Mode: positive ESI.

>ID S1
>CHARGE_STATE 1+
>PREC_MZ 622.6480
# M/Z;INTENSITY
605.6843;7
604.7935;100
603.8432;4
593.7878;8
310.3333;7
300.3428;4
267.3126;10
Ion formula C41H84NO2+; adduct and structure open. A better scan would help confirm this. RT 3956 s.

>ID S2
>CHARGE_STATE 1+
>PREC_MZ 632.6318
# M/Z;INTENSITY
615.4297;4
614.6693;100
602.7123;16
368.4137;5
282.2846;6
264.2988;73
Ion formula C42H82NO2+; adduct and structure open. A better scan would help confirm this. Some main peaks are unassigned, so the spectrum may be mixed. RT 3959 s.

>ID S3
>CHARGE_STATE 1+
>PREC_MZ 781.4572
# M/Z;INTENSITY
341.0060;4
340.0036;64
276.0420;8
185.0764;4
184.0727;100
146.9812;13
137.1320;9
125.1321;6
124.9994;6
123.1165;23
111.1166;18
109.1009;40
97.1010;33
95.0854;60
Small ions: 137.1320 C10H17+, 125.1321 C9H17+, 123.1165 C9H15+, 111.1166 C8H15+, 109.1009 C8H13+, 97.1010 C7H13+, 95.0854 C7H11+. RT 3961 s.

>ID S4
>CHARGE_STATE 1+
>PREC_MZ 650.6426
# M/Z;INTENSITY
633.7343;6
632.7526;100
Best ion formula, uncertain: C42H84NO3+. A better scan would help confirm this. RT 3963 s.

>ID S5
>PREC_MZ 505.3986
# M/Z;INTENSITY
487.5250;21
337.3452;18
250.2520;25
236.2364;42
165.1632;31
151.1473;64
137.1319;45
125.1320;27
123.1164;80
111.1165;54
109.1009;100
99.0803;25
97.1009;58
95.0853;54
Candidate ion formulas, none certain: C30H53N2O4+ (score 0.58, explains 96%). The first would be C30H52N2O4 as [M+H]+. If C30H53N2O4+: main product ions: 337.3452 C23H45O+, 250.2520 C17H32N+, 236.2364 C16H30N+, 165.1632 C12H21+, 151.1473 C11H19+, 137.1319 C10H17+, 125.1320 C9H17+, 123.1164 C9H15+, 111.1165 C8H15+, 109.1009 C8H13+, 99.0803 C6H11O+, 97.1009 C7H13+, 95.0853 C7H11+. RT 3966 s.

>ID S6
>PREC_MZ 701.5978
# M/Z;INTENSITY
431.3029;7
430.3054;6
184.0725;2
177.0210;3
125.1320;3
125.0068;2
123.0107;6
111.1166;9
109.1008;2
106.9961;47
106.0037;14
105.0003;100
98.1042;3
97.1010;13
Small ions: 111.1166 C8H15+, 97.1010 C7H13+. RT 3969 s.

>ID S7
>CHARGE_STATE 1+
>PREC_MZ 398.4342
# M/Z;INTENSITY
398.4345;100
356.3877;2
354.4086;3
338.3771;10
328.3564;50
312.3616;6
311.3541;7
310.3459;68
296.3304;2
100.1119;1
Best ion formula, uncertain: C26H56NO+. A better scan would help confirm this. RT 3977 s.
Peaks: 398.4345 precursor; 338.3771 C23H48N+ (loss of C3H8O); 328.3564 C21H46NO+ (loss of C5H10); 312.3616 C21H46N+ (loss of C5H10O); 310.3459 C21H44N+ (loss of C5H12O)

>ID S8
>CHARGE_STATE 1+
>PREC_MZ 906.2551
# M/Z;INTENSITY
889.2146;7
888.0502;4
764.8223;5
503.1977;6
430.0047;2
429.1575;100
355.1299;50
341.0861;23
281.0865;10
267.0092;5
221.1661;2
Likely siloxane background ion. A better scan would help confirm this. RT 3982 s.

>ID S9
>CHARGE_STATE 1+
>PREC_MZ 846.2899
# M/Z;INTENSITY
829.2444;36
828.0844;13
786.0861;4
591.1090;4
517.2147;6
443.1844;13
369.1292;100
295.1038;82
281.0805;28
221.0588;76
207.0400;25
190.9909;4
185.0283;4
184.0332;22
Likely siloxane background ion. A better scan would help confirm this. RT 3986 s.

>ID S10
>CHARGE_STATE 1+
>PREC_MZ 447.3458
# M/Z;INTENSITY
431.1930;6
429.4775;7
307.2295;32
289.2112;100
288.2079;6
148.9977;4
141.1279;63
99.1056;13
Best ion formula, uncertain: C28H47O4+. Some main peaks are unassigned, so the spectrum may be mixed. RT 3987 s.

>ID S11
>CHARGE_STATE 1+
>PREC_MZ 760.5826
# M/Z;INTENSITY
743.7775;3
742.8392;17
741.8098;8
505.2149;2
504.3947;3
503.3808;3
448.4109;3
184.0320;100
Best ion formula, uncertain: C42H83NO8P+. A better scan would help confirm this. RT 3987 s.

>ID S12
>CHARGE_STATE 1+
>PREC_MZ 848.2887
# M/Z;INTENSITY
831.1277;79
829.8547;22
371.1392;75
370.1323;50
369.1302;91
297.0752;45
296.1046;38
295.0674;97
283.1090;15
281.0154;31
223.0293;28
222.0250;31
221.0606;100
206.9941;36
Likely siloxane background ion. A better scan would help confirm this. RT 3988 s.

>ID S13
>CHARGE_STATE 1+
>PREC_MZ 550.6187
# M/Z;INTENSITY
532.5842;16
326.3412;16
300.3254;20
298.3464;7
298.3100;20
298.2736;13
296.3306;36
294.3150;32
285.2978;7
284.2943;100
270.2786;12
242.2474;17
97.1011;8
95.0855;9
Small ions: 97.1011 C7H13+, 95.0855 C7H11+. RT 3988 s.

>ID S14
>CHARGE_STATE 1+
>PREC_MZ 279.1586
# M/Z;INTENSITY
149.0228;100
C16H23O4+; most likely C16H22O4 as [M+H]+. No structure assigned. Likely class: Benzene and substituted derivatives. A better scan would help confirm this. RT 3990 s.
Peaks: 149.0228 C8H5O3+
Ranked candidates for C16H22O4 [M+H]+: 0.30 Dibutyl phthalate, CCCCOC(=O)c1ccccc1C(=O)OCCCC; 0.06 Diisobutyl phthalate, CC(C)COC(=O)c1ccccc1C(=O)OCC(C)C; 0.04 MEHP, CCCCC(CC)COC(=O)c1ccccc1C(=O)O; 0.60 not listed

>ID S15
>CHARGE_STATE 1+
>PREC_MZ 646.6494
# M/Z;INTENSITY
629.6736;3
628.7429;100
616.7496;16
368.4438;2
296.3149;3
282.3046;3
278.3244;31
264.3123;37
Ion formula C43H84NO2+; adduct and structure open. A better scan would help confirm this. Some main peaks are unassigned, so the spectrum may be mixed. RT 3991 s.

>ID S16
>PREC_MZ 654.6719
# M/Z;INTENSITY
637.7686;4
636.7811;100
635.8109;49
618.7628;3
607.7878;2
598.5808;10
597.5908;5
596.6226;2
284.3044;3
Likely inorganic or metal-containing ion. RT 3994 s.

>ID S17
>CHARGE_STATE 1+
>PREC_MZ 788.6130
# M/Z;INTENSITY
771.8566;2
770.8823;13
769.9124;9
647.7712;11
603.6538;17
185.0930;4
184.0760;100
C44H87NO8P+; most likely C44H86NO8P as [M+H]+. No structure assigned. RT 3996 s.
Peaks: 184.0760 C12H10NO+

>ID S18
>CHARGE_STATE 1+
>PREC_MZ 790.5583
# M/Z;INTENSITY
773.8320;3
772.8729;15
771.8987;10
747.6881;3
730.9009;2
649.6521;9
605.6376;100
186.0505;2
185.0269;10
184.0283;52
Ion formula C42H81NO10P+; adduct and structure open. A better scan would help confirm this. Some main peaks are unassigned, so the spectrum may be mixed. RT 3999 s.

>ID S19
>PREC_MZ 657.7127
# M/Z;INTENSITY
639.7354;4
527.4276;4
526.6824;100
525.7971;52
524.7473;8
Likely inorganic or metal-containing ion. A better scan would help confirm this. RT 4004 s.

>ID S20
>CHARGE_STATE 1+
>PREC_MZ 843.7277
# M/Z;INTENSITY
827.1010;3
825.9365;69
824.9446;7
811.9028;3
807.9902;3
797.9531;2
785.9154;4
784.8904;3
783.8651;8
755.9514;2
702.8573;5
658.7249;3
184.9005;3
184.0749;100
A weak lead: SM 44:1;O2, C49H99N2O6P, [M+H]+. A better scan would help confirm this. RT 4009 s.
Peaks: 184.0749 C12H10NO+

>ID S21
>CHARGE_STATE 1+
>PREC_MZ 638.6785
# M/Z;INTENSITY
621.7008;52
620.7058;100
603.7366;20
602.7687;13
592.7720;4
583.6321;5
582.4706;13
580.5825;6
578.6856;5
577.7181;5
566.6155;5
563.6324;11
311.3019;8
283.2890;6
Best ion formula, uncertain: C42H88NO2+. RT 4016 s.

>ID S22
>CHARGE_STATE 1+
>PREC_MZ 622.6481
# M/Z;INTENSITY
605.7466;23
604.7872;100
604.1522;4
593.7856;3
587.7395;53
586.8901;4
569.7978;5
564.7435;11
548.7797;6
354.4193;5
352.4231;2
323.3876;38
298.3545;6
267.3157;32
Best ion formula, uncertain: C41H84NO2+. A better scan would help confirm this. RT 4020 s.

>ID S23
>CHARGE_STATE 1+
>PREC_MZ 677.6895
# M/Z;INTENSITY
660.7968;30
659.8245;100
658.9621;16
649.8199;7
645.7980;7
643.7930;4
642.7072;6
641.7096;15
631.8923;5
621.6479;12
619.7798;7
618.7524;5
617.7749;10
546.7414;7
Best ion formula, uncertain: C44H89N2O2+. Another ion of the same compound would help confirm this. RT 4028 s.

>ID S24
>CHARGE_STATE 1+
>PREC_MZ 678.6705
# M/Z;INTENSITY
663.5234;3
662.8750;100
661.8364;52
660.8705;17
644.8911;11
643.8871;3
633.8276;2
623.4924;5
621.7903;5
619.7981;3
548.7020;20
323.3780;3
Likely inorganic or metal-containing ion. A better scan would help confirm this. RT 4040 s.

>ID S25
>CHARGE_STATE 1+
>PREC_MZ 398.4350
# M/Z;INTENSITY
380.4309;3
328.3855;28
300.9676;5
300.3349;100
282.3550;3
Ion formula C26H56NO+; adduct and structure open. A better scan would help confirm this. Some main peaks are unassigned, so the spectrum may be mixed. RT 4045 s.

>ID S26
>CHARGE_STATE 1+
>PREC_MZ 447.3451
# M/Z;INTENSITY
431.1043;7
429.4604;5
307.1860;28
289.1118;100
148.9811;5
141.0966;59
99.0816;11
Best ion formula, uncertain: C28H47O4+. A better scan would help confirm this. Some main peaks are unassigned, so the spectrum may be mixed. RT 4047 s.

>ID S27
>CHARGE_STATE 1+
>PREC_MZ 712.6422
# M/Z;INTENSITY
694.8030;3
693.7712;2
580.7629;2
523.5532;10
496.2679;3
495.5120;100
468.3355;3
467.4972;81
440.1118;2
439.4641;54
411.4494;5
Ion formula C43H86NO6+; adduct and structure open. A better scan would help confirm this. Some main peaks are unassigned, so the spectrum may be mixed. RT 4048 s.

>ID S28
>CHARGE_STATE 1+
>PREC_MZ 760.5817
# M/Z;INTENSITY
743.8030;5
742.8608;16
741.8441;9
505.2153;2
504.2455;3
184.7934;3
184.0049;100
Best ion formula, uncertain: C42H83NO8P+. A better scan would help confirm this. Some main peaks are unassigned, so the spectrum may be mixed. RT 4049 s.

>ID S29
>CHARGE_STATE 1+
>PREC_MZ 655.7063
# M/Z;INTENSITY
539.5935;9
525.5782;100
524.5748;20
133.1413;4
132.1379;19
Likely inorganic or metal-containing ion. RT 4051 s.

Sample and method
Sample origin: Homo sapiens
MS platform: LTQ Orbitrap Velos
Time: 36 h
Method: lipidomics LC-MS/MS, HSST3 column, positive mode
Treatment: mock infection (control)
Material: primary lung fibroblasts
Title: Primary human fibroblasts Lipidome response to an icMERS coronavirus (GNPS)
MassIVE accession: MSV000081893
